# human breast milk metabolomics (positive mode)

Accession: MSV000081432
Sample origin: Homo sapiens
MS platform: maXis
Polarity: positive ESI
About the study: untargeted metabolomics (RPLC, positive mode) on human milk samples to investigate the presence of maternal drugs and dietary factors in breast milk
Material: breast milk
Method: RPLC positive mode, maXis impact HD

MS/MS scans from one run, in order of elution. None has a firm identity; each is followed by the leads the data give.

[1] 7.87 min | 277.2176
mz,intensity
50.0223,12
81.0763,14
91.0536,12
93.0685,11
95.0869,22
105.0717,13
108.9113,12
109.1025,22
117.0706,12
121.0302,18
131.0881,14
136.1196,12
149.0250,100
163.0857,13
Main product ions: 121.0302 C7H5O2+, 117.0706 C9H9+, 109.1025 C8H13+, 105.0717 C8H9+, 95.0869 C7H11+, 91.0536 C7H7+. Best ion formula, uncertain: C18H29O2+. Much of the strong signal is not assigned to this ion.

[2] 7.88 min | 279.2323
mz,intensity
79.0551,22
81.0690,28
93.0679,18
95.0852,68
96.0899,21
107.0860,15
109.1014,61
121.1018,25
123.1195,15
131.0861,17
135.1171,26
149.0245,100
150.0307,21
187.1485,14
Fragment formulas: 109.1014 C8H13+, 95.0852 C7H11+, 81.0690 C6H9+. Ion formula C18H31O2+; adduct and structure open.

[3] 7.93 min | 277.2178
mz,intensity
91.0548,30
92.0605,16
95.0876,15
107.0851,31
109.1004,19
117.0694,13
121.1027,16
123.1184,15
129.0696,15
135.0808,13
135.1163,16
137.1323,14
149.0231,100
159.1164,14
Assigned ions: 107.0851 C8H11+, 91.0548 C7H7+. Best ion formula, uncertain: C18H29O2+.

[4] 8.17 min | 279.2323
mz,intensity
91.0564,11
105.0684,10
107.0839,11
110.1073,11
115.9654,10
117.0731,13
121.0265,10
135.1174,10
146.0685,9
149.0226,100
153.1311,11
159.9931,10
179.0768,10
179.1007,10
Best ion formula, uncertain: C18H31O2+. Much of the strong signal is not assigned to this ion.

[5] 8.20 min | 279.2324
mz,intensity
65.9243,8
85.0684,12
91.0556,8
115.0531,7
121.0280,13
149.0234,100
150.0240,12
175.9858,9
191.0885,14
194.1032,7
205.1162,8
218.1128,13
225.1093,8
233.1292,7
Best ion formula, uncertain: C18H31O2+. A better scan would help confirm this. Much of the strong signal is not assigned to this ion.

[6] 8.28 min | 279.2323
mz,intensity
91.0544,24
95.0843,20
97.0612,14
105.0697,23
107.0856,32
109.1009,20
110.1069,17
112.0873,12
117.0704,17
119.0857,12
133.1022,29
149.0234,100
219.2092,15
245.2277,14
Peaks explained: 133.1022 C10H13+, 107.0856 C8H11+, 105.0697 C8H9+, 91.0544 C7H7+. Best ion formula, uncertain: C18H31O2+.

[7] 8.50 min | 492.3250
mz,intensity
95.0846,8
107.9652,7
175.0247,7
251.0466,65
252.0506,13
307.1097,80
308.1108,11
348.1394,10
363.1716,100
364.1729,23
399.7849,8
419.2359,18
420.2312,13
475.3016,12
Losses from the precursor: NH3 to 475.3016. Tentatively bis(2,4-ditert-butylphenyl) hydrogen phosphate, CC(C)(C)c1ccc(OP(=O)(O)Oc2ccc(C(C)(C)C)cc2C(C)(C)C)c(C(C)(C)C)c1 (C28H43O4P, [M+NH4]+). Likely class: Organic phosphoric acids and derivatives. A better scan would help confirm this.
Ranked candidates for C28H43O4P [M+NH4]+: bis(2,4-ditert-butylphenyl) hydrogen phosphate, CC(C)(C)c1ccc(OP(=O)(O)Oc2ccc(C(C)(C)C)cc2C(C)(C)C)c(C(C)(C)C)c1 0.59; bis(2,6-ditert-butylphenyl) hydrogen phosphate, CC(C)(C)c1cccc(C(C)(C)C)c1OP(=O)(O)Oc1c(C(C)(C)C)cccc1C(C)(C)C 0.03; bis(3,5-ditert-butylphenyl) hydrogen phosphate, CC(C)(C)c1cc(OP(=O)(O)Oc2cc(C(C)(C)C)cc(C(C)(C)C)c2)cc(C(C)(C)C)c1 0.03; other 0.35

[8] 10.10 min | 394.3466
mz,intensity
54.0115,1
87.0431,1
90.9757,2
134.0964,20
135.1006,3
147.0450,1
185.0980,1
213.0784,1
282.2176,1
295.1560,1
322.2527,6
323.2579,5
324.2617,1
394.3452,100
Ion C28H44N+, likely [M+H]+ of C28H43N; structure open. A better scan would help confirm this.
Ranked candidates for C28H43N [M+H]+: DODPA, CC(C)(C)CC(C)(C)c1ccc(Nc2ccc(C(C)(C)CC(C)(C)C)cc2)cc1 0.30; CCC(C)CC(C)(C)c1ccc(Nc2ccc(C(C)(C)CC(C)(C)C)cc2)cc1 0.07; other 0.63

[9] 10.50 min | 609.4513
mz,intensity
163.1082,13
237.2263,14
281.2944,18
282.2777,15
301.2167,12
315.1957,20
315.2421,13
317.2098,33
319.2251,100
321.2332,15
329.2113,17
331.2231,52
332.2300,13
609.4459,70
Candidate ion formulas, none certain: C34H61N2O7+, score 0.09. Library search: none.

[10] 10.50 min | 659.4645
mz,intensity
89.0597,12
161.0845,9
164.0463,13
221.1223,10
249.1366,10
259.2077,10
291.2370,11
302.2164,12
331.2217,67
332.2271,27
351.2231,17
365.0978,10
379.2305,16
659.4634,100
Fragments with one fitting formula: 89.0597 C4H9O2+. Possible markers: 89.0597 (polyethylene glycol unit). No formula scored well. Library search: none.

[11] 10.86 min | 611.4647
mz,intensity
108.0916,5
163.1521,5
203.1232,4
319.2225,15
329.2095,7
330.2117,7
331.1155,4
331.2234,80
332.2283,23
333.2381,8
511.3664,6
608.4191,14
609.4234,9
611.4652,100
Candidate ion formulas, none certain: C34H63N2O7+, score 0.15. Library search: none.

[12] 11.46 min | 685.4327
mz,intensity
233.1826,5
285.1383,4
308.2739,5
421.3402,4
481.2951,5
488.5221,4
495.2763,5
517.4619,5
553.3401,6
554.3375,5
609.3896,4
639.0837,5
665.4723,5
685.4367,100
Best ion formula, uncertain: C42H63NaO4P+. Another ion of the same compound would help confirm this.

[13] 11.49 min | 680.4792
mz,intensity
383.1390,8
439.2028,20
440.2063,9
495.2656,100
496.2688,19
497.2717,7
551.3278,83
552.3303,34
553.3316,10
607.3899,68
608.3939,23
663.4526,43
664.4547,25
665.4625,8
Losses from the precursor: NH3 to 663.4526. Peaks explained: 663.4526 C42H64O4P+, 607.3899 C38H56O4P+, 551.3278 C34H48O4P+, 495.2656 C30H40O4P+. Best ion formula, uncertain: C42H67NO4P+. Likely class: Organic phosphoric acids and derivatives.

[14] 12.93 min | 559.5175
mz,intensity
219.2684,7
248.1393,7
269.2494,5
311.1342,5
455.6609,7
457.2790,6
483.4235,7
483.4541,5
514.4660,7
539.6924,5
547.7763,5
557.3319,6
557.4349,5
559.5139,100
Best ion formula, uncertain: C34H68N2NaO2+. Another ion of the same compound would help confirm this.
